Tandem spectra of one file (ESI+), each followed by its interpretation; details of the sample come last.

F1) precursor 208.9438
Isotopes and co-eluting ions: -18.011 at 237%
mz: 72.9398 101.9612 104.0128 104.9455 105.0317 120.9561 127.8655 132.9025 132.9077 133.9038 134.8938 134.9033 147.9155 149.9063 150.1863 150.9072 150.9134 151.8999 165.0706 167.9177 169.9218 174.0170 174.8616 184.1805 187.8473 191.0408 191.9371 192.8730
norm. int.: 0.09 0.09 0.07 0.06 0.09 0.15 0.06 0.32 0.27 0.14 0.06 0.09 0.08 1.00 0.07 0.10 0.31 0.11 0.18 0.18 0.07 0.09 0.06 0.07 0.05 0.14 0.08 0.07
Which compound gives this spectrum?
Likely inorganic or metal-containing ion. This scan alone may not settle the call. Confidence 0.78. Eluted at 334 s. CE 15.

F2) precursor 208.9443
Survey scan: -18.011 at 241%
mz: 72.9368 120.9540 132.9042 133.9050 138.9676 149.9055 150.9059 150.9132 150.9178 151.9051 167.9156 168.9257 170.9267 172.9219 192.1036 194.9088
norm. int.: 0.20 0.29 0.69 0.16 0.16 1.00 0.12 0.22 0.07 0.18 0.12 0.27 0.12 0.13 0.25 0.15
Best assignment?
Likely inorganic or metal-containing ion. Confidence 0.80. Eluted at 342 s. CE 15.

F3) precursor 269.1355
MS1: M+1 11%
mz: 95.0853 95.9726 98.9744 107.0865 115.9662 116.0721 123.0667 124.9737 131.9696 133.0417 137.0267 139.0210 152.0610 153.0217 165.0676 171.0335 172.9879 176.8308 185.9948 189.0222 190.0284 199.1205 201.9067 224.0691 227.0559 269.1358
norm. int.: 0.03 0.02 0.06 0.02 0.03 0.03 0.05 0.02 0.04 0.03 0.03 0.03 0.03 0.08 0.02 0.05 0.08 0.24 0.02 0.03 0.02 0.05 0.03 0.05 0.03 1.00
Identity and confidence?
No confident formula. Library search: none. Eluted at 374 s. CE 15.

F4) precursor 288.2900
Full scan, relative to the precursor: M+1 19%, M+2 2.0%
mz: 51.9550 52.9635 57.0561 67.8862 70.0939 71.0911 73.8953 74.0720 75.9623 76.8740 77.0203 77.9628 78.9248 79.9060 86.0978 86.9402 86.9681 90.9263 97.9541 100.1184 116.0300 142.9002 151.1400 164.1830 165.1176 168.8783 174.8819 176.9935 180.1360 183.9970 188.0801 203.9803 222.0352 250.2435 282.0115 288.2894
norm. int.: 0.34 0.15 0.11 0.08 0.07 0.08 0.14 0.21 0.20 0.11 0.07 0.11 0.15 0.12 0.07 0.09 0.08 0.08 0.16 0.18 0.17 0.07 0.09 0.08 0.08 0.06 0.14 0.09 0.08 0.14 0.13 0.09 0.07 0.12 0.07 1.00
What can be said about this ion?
Ion formula probably C17H38NO2+. This scan alone may not settle the call. Much of the strong signal is not assigned to this ion. Eluted at 437 s. CE 15.

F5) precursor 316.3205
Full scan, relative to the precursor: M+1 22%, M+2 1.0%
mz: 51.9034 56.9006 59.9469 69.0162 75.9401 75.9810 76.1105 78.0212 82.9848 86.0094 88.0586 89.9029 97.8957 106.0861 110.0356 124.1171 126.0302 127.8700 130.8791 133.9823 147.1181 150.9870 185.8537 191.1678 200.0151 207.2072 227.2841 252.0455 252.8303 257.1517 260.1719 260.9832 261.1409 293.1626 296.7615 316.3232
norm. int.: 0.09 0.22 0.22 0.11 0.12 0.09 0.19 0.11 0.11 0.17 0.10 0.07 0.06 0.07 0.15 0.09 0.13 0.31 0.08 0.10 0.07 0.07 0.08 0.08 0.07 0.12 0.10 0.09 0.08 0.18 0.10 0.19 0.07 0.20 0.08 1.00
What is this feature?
Ion formula probably C19H42NO2+. This scan alone may not settle the call. Much of the strong signal is not assigned to this ion. Eluted at 466 s. CE 15.

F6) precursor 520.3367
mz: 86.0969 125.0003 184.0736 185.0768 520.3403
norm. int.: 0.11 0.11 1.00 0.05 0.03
label: [C5H12N+] [C2H6O4P+] [C5H15NO4P+] - [C26H51NO7P+ (precursor)]
Which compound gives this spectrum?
Likely the lipid LPC 18:2 (C26H50NO7P, [M+H]+). Confidence 0.84. The spectrum may be mixed. Eluted at 511 s. CE 15.

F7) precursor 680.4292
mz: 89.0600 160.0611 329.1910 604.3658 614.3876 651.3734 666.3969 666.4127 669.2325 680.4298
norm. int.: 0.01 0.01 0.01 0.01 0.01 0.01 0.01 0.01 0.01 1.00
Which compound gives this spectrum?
Likely multiply charged ion. Another ion of the same compound would help confirm this. Confidence 0.90. The spectrum may be mixed. Eluted at 520 s. CE 15.

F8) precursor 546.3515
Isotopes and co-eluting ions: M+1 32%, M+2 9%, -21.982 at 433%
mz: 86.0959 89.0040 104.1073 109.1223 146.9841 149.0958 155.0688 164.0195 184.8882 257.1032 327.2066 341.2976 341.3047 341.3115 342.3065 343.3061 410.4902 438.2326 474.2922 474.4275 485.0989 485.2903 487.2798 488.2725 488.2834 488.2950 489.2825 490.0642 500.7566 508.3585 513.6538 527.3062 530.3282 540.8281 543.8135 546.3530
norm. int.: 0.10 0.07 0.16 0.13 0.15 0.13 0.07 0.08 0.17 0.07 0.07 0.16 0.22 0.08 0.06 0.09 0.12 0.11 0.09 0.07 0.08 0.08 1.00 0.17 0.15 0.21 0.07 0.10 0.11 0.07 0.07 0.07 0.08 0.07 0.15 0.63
label: [C5H12N+] - [C5H14NO+] - [C4H4O4P+] [C10H13O+] [C6H12NaO3+] - - - [C16H33NaO3P+] - [C21H41O3+] - - - - - - - - - [C23H45NaO7P+ (loss of C3H9N)] [C22H44NNaO7P+ (loss of C4H10)] - - - - - - - - - - - [C26H54NNaO7P+ (precursor)]
What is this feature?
A weak lead: LPC 18:0, C26H54NO7P, [M+Na]+. Confidence 0.58. Eluted at 565 s. CE 15.

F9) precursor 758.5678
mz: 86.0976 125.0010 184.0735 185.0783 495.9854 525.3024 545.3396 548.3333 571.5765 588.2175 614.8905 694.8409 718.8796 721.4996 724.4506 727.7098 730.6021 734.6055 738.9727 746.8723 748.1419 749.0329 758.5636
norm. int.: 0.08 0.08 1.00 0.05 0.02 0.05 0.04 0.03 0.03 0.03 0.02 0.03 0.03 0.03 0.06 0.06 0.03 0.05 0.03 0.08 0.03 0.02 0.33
label: [C5H12N+] [C2H6O4P+] [C5H15NO4P+] - - - - - - - - - - - - - - - - - - - [C42H81NO8P+ (precursor)]
Identity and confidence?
Likely the lipid PC 34:2 (C42H80NO8P, [M+H]+). This scan alone may not settle the call. Confidence 0.90. The spectrum may be mixed. Eluted at 647 s. CE 15.

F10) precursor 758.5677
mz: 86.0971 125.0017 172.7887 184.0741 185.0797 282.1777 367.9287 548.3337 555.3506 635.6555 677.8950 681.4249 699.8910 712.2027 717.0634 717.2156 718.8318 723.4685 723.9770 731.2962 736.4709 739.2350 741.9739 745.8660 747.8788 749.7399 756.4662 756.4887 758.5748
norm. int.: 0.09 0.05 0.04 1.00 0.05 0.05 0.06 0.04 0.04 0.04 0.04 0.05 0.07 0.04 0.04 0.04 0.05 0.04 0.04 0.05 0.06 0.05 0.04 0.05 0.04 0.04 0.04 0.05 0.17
label: [C5H12N+] - - [C5H15NO4P+] - - - - - - - - - - - - - - - - - - - - - - - - [C42H81NO8P+ (precursor)]
What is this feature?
Likely formula C42H80NO8P ([M+H]+, ion C42H81NO8P+). Class: Glycerophospholipids. Confidence 0.95. The spectrum may be mixed. Eluted at 652 s. CE 15.

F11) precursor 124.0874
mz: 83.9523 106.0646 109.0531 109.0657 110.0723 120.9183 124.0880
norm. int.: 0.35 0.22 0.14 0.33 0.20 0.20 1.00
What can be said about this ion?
Ion formula probably C6H10N3+. This scan alone may not settle the call. Much of the strong signal is not assigned to this ion. Eluted at 738 s. CE 15.

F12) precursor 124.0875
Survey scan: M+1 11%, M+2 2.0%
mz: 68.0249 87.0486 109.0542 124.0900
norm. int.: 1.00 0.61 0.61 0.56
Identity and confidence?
Ion formula probably C6H10N3+. This scan alone may not settle the call. Eluted at 746 s. CE 15.

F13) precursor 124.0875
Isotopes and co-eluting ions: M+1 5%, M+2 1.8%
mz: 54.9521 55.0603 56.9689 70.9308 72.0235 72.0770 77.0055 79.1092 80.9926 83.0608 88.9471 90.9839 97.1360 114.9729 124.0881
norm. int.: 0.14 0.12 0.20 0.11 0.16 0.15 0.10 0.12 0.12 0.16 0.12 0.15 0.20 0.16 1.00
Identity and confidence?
Composition C6H10N3+; not identified further. This scan alone may not settle the call. Much of the strong signal is not assigned to this ion. Eluted at 753 s. CE 15.

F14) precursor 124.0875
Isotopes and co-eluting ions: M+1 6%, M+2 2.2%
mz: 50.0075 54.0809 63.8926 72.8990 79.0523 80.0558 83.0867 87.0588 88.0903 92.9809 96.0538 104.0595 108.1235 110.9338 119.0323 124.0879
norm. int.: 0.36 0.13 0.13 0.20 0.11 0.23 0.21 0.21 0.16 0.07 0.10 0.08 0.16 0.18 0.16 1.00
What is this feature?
Ion formula probably C6H10N3+. This scan alone may not settle the call. Much of the strong signal is not assigned to this ion. Eluted at 785 s. CE 15.

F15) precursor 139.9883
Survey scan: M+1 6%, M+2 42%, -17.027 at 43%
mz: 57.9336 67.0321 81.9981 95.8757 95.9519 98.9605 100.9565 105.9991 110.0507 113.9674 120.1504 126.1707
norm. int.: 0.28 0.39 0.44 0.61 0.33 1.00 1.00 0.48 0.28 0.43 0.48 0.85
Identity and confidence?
Likely inorganic or metal-containing ion. This scan alone may not settle the call. Confidence 0.75. Eluted at 817 s. CE 15.

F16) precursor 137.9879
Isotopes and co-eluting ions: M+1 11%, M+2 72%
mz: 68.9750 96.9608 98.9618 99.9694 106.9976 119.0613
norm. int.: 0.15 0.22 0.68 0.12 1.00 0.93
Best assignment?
Likely inorganic or metal-containing ion. This scan alone may not settle the call. Confidence 0.78. Eluted at 823 s. CE 15.

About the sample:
Acquired on: Waters SYNAPT G2-S
